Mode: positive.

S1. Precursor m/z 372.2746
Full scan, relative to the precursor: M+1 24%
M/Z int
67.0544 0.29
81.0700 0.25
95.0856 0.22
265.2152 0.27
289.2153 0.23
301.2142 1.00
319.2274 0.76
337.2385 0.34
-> Ion C20H38NO5+, likely [M+NH4]+ of C20H34O5; structure open. Confidence 0.97. Eluted at 729 s. Energy setting: 32.
Ranked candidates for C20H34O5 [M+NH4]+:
alprostadil, CCCCCC(O)C=CC1C(O)CC(=O)C1CCCCCCC(=O)O, p=0.22
CC1CCC2(CO)C(C(=O)O)=CCCC2C1(C)CCC(CO)CCO, p=0.09
CC1CCC2C(C)(CO)C(O)CCC2(C)C1CCC1C(=O)OCC1O, p=0.06
Prostaglandin H1, CCCCCC(O)C=CC1C2CC(OO2)C1CCCCCCC(=O)O, p=0.05
something else, p=0.58

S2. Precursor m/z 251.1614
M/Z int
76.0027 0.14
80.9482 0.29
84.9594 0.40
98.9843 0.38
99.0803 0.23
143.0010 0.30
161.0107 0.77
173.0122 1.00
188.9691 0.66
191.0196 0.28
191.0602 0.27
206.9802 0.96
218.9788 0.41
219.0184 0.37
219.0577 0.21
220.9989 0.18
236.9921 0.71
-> Ion formula probably C13H24NaO3+. This ion alone may not settle the call. The spectrum may be mixed. Eluted at 730 s. Energy setting: 32.

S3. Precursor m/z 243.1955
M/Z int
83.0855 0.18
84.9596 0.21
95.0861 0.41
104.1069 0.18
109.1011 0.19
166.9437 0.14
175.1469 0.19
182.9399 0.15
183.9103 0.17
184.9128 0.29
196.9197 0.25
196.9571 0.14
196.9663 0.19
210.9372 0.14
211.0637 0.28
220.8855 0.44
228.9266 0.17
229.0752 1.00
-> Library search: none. Formula: undetermined. By mass alone: 109.1011 C8H13+, 95.0861 C7H11+, 83.0855 C6H11+. The spectrum may be mixed. Eluted at 729 s. Energy setting: 32.

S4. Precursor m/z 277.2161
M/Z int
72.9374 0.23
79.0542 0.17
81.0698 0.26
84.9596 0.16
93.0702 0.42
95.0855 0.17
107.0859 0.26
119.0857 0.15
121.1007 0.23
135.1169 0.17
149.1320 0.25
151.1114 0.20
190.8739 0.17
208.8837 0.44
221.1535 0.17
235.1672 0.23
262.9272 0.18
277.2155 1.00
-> Fragments: 107.0859 C8H11+, 93.0702 C7H9+, 81.0698 C6H9+. The ion is C18H29O2+. Likely class: Fatty Acyls. Confidence 0.98. The spectrum may be mixed. Eluted at 728 s. Energy setting: 32.

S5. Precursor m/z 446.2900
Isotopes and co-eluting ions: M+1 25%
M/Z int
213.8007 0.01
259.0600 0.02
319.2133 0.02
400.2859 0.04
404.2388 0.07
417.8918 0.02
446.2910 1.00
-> The ion is C26H40NO5+. A better scan would help confirm this. Eluted at 730 s. Energy setting: 32.

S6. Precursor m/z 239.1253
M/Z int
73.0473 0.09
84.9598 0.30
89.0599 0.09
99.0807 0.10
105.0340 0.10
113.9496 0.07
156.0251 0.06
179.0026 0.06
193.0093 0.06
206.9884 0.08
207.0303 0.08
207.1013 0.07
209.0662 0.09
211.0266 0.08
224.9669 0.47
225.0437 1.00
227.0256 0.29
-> Reads as siloxane background ion. Confidence 0.95. The spectrum may be mixed. Eluted at 730 s. Energy setting: 32.

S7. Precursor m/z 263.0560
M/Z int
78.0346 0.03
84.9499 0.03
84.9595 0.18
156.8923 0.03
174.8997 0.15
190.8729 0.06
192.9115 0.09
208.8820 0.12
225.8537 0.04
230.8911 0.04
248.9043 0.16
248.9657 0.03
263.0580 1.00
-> Reads as inorganic or metal-containing ion. Confidence 0.80. Eluted at 730 s. Energy setting: 32.

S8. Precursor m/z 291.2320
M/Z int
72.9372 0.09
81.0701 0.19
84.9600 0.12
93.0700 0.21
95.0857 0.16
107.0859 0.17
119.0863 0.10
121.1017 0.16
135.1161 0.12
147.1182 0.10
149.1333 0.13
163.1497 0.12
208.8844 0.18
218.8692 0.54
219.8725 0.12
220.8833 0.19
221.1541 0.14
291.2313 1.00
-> Peaks explained: 107.0859 C8H11+, 95.0857 C7H11+, 93.0700 C7H9+, 81.0701 C6H9+. The ion is C19H31O2+. The spectrum may be mixed. Eluted at 729 s. Energy setting: 32.

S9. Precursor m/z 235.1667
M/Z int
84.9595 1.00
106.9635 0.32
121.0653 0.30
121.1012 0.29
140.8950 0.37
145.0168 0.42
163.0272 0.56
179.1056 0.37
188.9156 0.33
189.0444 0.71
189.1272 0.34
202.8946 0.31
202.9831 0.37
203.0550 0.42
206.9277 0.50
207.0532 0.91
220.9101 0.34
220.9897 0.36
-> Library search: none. Formula: undetermined. The spectrum may be mixed. Eluted at 729 s. Energy setting: 32.

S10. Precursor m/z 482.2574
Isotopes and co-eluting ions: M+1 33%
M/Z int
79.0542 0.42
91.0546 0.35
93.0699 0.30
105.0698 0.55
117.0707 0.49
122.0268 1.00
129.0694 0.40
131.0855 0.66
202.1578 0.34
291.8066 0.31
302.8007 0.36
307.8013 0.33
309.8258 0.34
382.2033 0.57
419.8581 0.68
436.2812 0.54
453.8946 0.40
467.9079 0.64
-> Ion C25H40NO6S+, likely [M+H]+ of C25H39NO6S; structure open. A better scan would help confirm this. Confidence 0.87. Eluted at 729 s. Energy setting: 32.

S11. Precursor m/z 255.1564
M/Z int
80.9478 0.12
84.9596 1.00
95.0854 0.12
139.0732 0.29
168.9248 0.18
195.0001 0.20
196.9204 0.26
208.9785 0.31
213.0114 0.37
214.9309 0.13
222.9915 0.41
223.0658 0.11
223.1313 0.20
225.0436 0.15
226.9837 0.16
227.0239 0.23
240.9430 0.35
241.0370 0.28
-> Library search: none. Formula: undetermined. The spectrum may be mixed. Eluted at 730 s. Energy setting: 32.

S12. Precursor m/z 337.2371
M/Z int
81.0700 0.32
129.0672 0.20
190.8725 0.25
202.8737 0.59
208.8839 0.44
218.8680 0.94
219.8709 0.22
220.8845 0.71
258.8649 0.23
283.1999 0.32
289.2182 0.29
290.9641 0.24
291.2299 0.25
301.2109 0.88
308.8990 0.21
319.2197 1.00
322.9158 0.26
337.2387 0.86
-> Ion C20H33O4+, likely [M+H]+ of C20H32O4; structure open. Much of the strong signal is not assigned to this ion. The spectrum may be mixed. Eluted at 731 s. Energy setting: 32.

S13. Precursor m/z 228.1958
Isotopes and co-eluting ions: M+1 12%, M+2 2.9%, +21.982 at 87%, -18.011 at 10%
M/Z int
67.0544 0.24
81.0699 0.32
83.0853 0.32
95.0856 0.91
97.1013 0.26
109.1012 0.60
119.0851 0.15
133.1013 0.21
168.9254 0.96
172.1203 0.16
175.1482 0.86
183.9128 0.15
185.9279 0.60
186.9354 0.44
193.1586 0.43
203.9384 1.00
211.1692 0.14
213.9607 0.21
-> Assigned ions: 175.1482 C13H19+, 95.0856 C7H11+. The ion is C13H26NO2+. Confidence 0.99. Eluted at 731 s. Energy setting: 32.

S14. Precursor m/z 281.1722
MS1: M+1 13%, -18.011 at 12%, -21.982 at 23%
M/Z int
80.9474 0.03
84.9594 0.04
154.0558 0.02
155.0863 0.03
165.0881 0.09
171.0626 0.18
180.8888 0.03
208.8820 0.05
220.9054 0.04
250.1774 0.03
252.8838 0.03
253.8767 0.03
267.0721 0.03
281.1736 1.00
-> Ion formula probably C14H26NaO4+. A better scan would help confirm this. Eluted at 730 s. Energy setting: 32.

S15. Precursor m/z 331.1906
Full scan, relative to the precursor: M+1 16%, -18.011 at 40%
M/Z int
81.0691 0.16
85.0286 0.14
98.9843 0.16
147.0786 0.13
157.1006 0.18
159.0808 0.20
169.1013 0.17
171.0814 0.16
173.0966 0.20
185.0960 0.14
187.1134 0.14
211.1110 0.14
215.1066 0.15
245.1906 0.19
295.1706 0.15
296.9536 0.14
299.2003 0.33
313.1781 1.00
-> The ion is C20H27O4+. Eluted at 730 s. Energy setting: 32.

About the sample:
Organism or sample type: Homo sapiens
MS platform: Thermo Q Exactive HF-X Orbitrap
Birth outcome: Not-live birth
Material: seminal plasma
Clinical group: normal semen quality
Sample metadata: chromatography: Reversed phase; Acquity UPLC HSS T3 C18 (100 x 2.1mm, 1.8um); seminal quality: NSQ
Study: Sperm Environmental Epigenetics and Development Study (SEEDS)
